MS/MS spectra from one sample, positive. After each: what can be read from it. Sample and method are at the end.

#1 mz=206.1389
{"masses": [76.0763,206.1383,188.1281,102.0554,170.1177,160.0391,95.0496,149.0962,189.1329,81.0712,109.0664,122.0980,85.0661,171.0672,147.0821,87.0454,103.0769,95.0868], "heights": [100,92,48,31,20,16,12,10,9,8,8,8,8,8,7,7,7,7], "label": ["C3H10NO+","C9H20NO4+ precursor","C9H18NO3+ (H2O lost)","C4H8NO2+","C9H16NO2+ (2 H2O lost)","","C6H7O+","","","","","","","","","","",""]}
Assignment: [M+H]+ of C9H19NO4; probably Dexpanthenol, CC(C)(CO)C(O)C(=O)NCCCO or a near isomer. This scan alone may not settle the call. RT 44 s.
Chance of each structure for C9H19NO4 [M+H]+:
  Dexpanthenol, CC(C)(CO)C(O)C(=O)NCCCO: 0.44
  CC(O)CNC(=O)C(O)C(C)(C)CO (in silico): 0.04
  something else: 0.52

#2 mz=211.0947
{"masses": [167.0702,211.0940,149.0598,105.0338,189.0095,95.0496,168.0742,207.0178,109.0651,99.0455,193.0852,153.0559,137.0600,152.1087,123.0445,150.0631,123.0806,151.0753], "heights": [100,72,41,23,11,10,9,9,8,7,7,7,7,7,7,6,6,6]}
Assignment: Tentative composition C9H16NaO4+. This scan alone may not settle the call. RT 44 s.

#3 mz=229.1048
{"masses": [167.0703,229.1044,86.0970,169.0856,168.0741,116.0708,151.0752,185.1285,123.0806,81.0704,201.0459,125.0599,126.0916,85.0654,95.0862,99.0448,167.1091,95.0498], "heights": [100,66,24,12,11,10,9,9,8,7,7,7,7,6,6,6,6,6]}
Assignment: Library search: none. No confident formula. Low-mass fragments fit 126.0916 C7H12NO+, 86.0970 C5H12N+, 85.0654 C5H9O+. RT 44 s.

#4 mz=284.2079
{"masses": [239.1489,183.1129,89.0601,133.0860,152.0585,267.1376,121.0413,99.0450,167.0715,95.0503,90.9488,253.0891,84.0452,109.0658,116.0717,267.0939,83.0503,245.0141], "heights": [100,85,73,58,44,39,38,21,15,14,14,13,13,13,13,12,12,11], "label": ["C10H23O6+ (C2H7N lost)","","C4H9O2+","C6H13O3+","","","","C5H7O2+","","C6H7O+","","","","C7H9O+","","","C5H7O+",""]}
Assignment: Ion C12H30NO6+, likely [M+NH4]+ of C12H26O6; structure open. Class: Organooxygen compounds. This scan alone may not settle the call. RT 44 s.
Chance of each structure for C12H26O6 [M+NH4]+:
  3,6,9,12,15-Pentaoxaheptadecan-1-ol, CCOCCOCCOCCOCCOCCO: 0.44
  something else: 0.56

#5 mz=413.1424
{"masses": [413.1414,251.0884,250.0811,246.1276,282.1493,189.0548,185.0431,199.0951,136.0519,140.0688,239.0902,181.0512,252.0950,326.8401,95.0513,123.0445,193.0865,192.1185], "heights": [100,15,9,5,5,4,3,3,2,2,1,1,1,1,1,1,1,1], "label": ["C17H26NaO10+ precursor","C11H16NaO5+","C11H15NaO5+•","","","C11H9O3+","C6H10NaO5+","C8H16NaO4+","C8H8O2+•","","C10H16NaO5+","","","","","C7H7O2+","C11H13O3+",""]}
Assignment: [M+Na]+ of C17H26O10; a weak lead is COc1cc(CC(O)CO)cc(OC)c1OC1OC(CO)C(O)C(O)C1O or something close to it. RT 45 s.
Chance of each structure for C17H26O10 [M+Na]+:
  COc1cc(CC(O)CO)cc(OC)c1OC1OC(CO)C(O)C(O)C1O: 0.66
  something else: 0.34

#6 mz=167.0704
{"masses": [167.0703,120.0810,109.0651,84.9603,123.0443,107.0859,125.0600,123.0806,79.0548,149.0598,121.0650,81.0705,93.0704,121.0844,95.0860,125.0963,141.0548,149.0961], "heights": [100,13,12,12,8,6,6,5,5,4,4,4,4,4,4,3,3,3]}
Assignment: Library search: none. No confident formula. Neutral losses: H2O to 149.0598, C2H2O to 125.0600, CH2O2 to 121.0650, C3H2O3 to 81.0705. Low-mass fragments fit 125.0600 C7H9O2+, 123.0443 C7H7O2+, 121.0650 C8H9O+, 109.0651 C7H9O+, 107.0859 C8H11+, 95.0860 C7H11+, 93.0704 C7H9+, 81.0705 C6H9+, 79.0548 C6H7+. RT 46 s.

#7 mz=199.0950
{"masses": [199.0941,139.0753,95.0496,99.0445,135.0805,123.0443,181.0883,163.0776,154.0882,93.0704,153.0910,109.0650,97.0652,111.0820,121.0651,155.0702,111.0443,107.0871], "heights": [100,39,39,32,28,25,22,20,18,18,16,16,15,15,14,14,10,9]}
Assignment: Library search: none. No confident formula. Neutral losses: CH2O2 to 153.0910, C2H4O2 to 139.0753. Low-mass fragments fit 123.0443 C7H7O2+, 121.0651 C8H9O+, 111.0443 C6H7O2+, 109.0650 C7H9O+, 99.0445 C5H7O2+, 97.0652 C6H9O+, 95.0496 C6H7O+, 93.0704 C7H9+. RT 47 s.

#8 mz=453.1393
{"masses": [139.0390,123.0442,291.0862,165.0547,147.0440,140.0441,207.0680,292.0950,124.0486,151.0404,85.0295,225.1124], "heights": [100,53,29,23,14,8,7,6,5,4,4,2], "label": ["C7H7O3+","C7H7O2+","C15H15O6+","C9H9O3+","C9H7O2+","","","","","","",""]}
Assignment: [M+H]+ of C21H24O11; a weak lead is Catechin 7-O-glucopyranoside, OCC1OC(Oc2cc(O)c3c(c2)OC(c2ccc(O)c(O)c2)C(O)C3)C(O)C(O)C1O or something close to it. RT 47 s.
Chance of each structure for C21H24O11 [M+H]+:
  Catechin 7-O-glucopyranoside, OCC1OC(Oc2cc(O)c3c(c2)OC(c2ccc(O)c(O)c2)C(O)C3)C(O)C(O)C1O: 0.50
  Catechin-5-O-glucoside, OCC1OC(Oc2cc(O)cc3c2CC(O)C(c2ccc(O)c(O)c2)O3)C(O)C(O)C1O: 0.17
  Catechin 4'-O-glucopyranoside, OCC1OC(Oc2ccc(C3Oc4cc(O)cc(O)c4CC3O)cc2O)C(O)C(O)C1O: 0.07
  Catechin 3'-glucoside, OCC1OC(Oc2cc(C3Oc4cc(O)cc(O)c4CC3O)ccc2O)C(O)C(O)C1O: 0.05
  something else: 0.21

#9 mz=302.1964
{"masses": [102.0918,302.1960,123.1170,151.0390,103.0950,81.0705,123.0443,128.1071,84.0813,124.1205], "heights": [100,66,25,11,6,5,4,4,3,3], "label": ["C5H12NO+","C15H28NO5+ precursor","C9H15+","C8H7O3+","","C6H9+","C7H7O2+","C7H14NO+","",""]}
Assignment: [M+H]+ of C15H27NO5, probably CC1(C)CC(OC(=O)CCC(=O)O)CC(C)(C)N1CCO. RT 48 s.
Chance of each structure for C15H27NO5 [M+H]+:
  CC1(C)CC(OC(=O)CCC(=O)O)CC(C)(C)N1CCO: 0.71
  something else: 0.29

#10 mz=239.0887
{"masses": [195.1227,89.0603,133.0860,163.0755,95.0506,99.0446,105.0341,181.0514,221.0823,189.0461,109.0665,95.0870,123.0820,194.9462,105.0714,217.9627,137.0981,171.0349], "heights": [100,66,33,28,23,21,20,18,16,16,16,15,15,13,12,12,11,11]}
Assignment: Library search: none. No confident formula. Low-mass fragments fit 99.0446 C5H7O2+, 89.0603 C4H9O2+. RT 48 s.

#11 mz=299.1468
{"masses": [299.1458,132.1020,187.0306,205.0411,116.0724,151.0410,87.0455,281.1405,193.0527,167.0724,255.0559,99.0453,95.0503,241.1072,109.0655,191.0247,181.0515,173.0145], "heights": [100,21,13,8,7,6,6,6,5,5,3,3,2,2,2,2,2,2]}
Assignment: Tentative composition C13H24NaO6+. This scan alone may not settle the call. RT 48 s.

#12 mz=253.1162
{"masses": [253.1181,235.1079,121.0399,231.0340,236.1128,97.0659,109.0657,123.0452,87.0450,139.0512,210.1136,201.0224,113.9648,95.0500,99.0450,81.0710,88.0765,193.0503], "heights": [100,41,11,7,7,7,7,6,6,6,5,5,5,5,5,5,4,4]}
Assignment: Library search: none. No confident formula. Low-mass fragments fit 109.0657 C7H9O+, 99.0450 C5H7O2+, 95.0500 C6H7O+, 88.0765 C4H10NO+, 87.0450 C4H7O2+. RT 48 s.

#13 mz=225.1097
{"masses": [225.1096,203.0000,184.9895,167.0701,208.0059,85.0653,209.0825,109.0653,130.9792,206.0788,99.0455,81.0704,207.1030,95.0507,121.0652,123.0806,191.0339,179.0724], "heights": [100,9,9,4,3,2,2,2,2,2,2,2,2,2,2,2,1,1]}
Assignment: Tentative composition C10H18NaO4+. This scan alone may not settle the call. RT 49 s.

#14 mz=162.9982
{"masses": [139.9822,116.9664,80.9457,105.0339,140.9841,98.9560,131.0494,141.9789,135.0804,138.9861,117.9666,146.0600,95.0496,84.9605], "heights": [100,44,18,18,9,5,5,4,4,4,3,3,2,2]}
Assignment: Likely inorganic or metal-containing ion. RT 49 s.

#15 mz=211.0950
{"masses": [167.0703,211.0940,149.0598,105.0339,168.0740,187.0277,151.0390,125.0600,181.0861,123.0442,109.0650,153.0929,193.0852,95.0497,99.0447,152.1089,189.0444,151.0752], "heights": [100,37,36,15,11,8,7,7,7,6,6,6,5,5,5,5,5,5], "label": ["C9H11O3+ (C2H4O lost)","","C9H9O2+ (C2H6O2 lost)","C7H5O+","","","C8H7O3+ (C3H8O lost)","C7H9O2+ (C4H6O2 lost)","C10H13O3+ (CH2O lost)","C7H7O2+ (C4H8O2 lost)","C7H9O+","","","C6H7O+","C5H7O2+","","","C9H11O2+ (C2H4O2 lost)"]}
Assignment: Tentative composition C11H15O4+. This scan alone may not settle the call. RT 49 s.

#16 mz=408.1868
{"masses": [167.0702,211.0964,168.0736,229.1072,193.0860,85.0299,181.0884], "heights": [100,15,12,11,6,3,2], "label": ["C9H11O3+","C11H15O4+","","C11H17O5+","C11H13O3+","",""]}
Assignment: [M+NH4]+ of C17H26O10; a weak lead is COc1cc(CC(O)CO)cc(OC)c1OC1OC(CO)C(O)C(O)C1O or something close to it. RT 49 s.
Chance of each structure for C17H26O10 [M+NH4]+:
  COc1cc(CC(O)CO)cc(OC)c1OC1OC(CO)C(O)C(O)C1O: 0.53
  Todatriol glucoside, COc1cc(CC(O)COC2OC(CO)C(O)C(O)C2O)cc(O)c1OC: 0.10
  COc1cc(CC(O)COC2OC(CO)C(O)C(O)C2O)cc(OC)c1O: 0.06
  something else: 0.31

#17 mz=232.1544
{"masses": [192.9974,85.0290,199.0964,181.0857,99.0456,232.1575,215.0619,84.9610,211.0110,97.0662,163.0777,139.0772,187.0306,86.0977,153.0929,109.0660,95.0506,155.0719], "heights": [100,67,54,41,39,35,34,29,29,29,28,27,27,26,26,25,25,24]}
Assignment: Ion formula C11H22NO4+; adduct and structure open. This scan alone may not settle the call. Much of the strong signal is not assigned to this ion. RT 50 s.

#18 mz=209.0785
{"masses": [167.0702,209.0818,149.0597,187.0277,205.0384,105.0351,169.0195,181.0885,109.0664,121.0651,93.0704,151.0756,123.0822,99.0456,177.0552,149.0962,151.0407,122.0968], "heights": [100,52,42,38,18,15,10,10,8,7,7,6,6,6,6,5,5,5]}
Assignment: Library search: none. No confident formula. Low-mass fragments fit 93.0704 C7H9+. RT 50 s.

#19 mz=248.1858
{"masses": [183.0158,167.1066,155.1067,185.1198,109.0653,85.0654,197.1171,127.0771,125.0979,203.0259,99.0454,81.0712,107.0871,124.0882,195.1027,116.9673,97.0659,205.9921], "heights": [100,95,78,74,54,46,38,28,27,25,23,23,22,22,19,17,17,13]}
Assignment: Ion C12H26NO4+, likely [M+NH4]+ of C12H22O4; structure open. RT 51 s.

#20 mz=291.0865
{"masses": [139.0389,123.0442,147.0442,165.0548,95.0504,167.1089,85.0661,207.0680,140.0439,267.9943,205.9935,171.1041,109.0659,107.0867,99.0454,179.0722,275.1516,101.0606], "heights": [100,51,41,15,12,11,10,10,10,9,8,8,5,4,4,4,4,4], "label": ["C7H7O3+","C7H7O2+","C9H7O2+","C9H9O3+","","","","","","","","","C7H9O+","C8H11+","","","",""]}
Assignment: [M+H]+ of C15H14O6; probably epicatechin, Oc1cc(O)c2c(c1)OC(c1ccc(O)c(O)c1)C(O)C2 or a near isomer. Class: Flavonoids. RT 52 s.
Chance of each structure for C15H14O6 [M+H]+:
  epicatechin, Oc1cc(O)c2c(c1)OC(c1ccc(O)c(O)c1)C(O)C2: 0.49
  Oc1cc(O)c(CC2OC2c2ccc(O)c(O)c2)c(O)c1: 0.03
  something else: 0.48

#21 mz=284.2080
{"masses": [239.1487,89.0603,133.0861,240.1554,177.1143,95.0506,203.0254,253.0898,152.0586,195.1251,167.0715,151.0980,187.0296,109.0659,240.0791,127.0763,268.1235,165.0920], "heights": [100,63,48,12,10,8,8,8,8,4,4,4,3,3,3,3,3,3], "label": ["C10H23O6+ (C2H7N lost)","C4H9O2+","C6H13O3+","","","","","","","","","","","","","","",""]}
Assignment: Ion C12H30NO6+, likely [M+NH4]+ of C12H26O6; structure open. This scan alone may not settle the call. RT 52 s.

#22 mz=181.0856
{"masses": [113.9639,99.0445,131.9744,95.0496,163.0753,135.0805,123.0443,181.0874,159.9690,141.9586,136.0755,121.0650,93.0703,123.0806,109.0652,139.0756,95.0860,97.0653], "heights": [100,51,49,42,39,37,35,35,28,22,19,18,16,16,15,15,13,12], "label": ["","C5H7O2+ (C5H6O lost)","","C6H7O+ (C4H6O2 lost)","C10H11O2+ (H2O lost)","","C7H7O2+ (C3H6O lost)","C10H13O3+ precursor","","","","C8H9O+ (C2H4O2 lost)","C7H9+ (C3H4O3 lost)","","C7H9O+ (C3H4O2 lost)","C8H11O2+ (C2H2O lost)","C7H11+ (C3H2O3 lost)","C6H9O+ (C4H4O2 lost)"]}
Assignment: Tentative composition C10H13O3+. RT 53 s.

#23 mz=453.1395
{"masses": [139.0390,123.0442,291.0862,165.0547,147.0441,140.0424,207.0655,292.0935,251.1041,151.0394,85.0292,163.0407], "heights": [100,43,31,18,13,10,6,5,4,2,2,2], "label": ["C7H7O3+","C7H7O2+","C15H15O6+","C9H9O3+","C9H7O2+","","C11H11O4+","","","","",""]}
Assignment: [M+H]+ of C21H24O11; a weak lead is Catechin 7-O-glucopyranoside, OCC1OC(Oc2cc(O)c3c(c2)OC(c2ccc(O)c(O)c2)C(O)C3)C(O)C(O)C1O or something close to it. Class: Flavonoids. RT 53 s.
Chance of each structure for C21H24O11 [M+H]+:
  Catechin 7-O-glucopyranoside, OCC1OC(Oc2cc(O)c3c(c2)OC(c2ccc(O)c(O)c2)C(O)C3)C(O)C(O)C1O: 0.50
  Catechin-5-O-glucoside, OCC1OC(Oc2cc(O)cc3c2CC(O)C(c2ccc(O)c(O)c2)O3)C(O)C(O)C1O: 0.17
  Catechin 4'-O-glucopyranoside, OCC1OC(Oc2ccc(C3Oc4cc(O)cc(O)c4CC3O)cc2O)C(O)C(O)C1O: 0.07
  Catechin 3'-glucoside, OCC1OC(Oc2cc(C3Oc4cc(O)cc(O)c4CC3O)ccc2O)C(O)C(O)C1O: 0.05
  something else: 0.21

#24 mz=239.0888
{"masses": [89.0602,239.0887,133.0860,203.0226,195.1229,101.0602,221.0326,217.9982,111.0445,90.0635,129.0547,154.9993,163.0754,216.9988,177.1122,147.0651,173.0101,105.0337], "heights": [100,44,41,15,11,8,7,6,6,6,5,5,5,4,4,4,4,4], "label": ["C4H9O2+","C10H16NaO5+ precursor","C6H13O3+","","","C5H9O2+","","","C6H7O2+","","C6H9O3+","","C10H11O2+ (H5NaO3 lost)","","","","",""]}
Assignment: Ion C10H16NaO5+, likely [M+Na]+ of C10H16O5; structure open. This scan alone may not settle the call. RT 54 s.

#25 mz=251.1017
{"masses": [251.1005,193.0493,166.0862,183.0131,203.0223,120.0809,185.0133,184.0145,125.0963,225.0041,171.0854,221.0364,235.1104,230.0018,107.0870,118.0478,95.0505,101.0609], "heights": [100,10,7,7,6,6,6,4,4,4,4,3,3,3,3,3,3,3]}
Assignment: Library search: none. No confident formula. Low-mass fragments fit 120.0809 C8H10N+. RT 54 s.

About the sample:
Listed for the study as a whole: Homo sapiens, environmental samples
Mass spectrometer: Orbitrap (Q-Exactive)
Study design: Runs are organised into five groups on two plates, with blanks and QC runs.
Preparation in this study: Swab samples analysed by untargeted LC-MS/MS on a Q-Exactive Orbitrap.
Sample: material: swab
Repository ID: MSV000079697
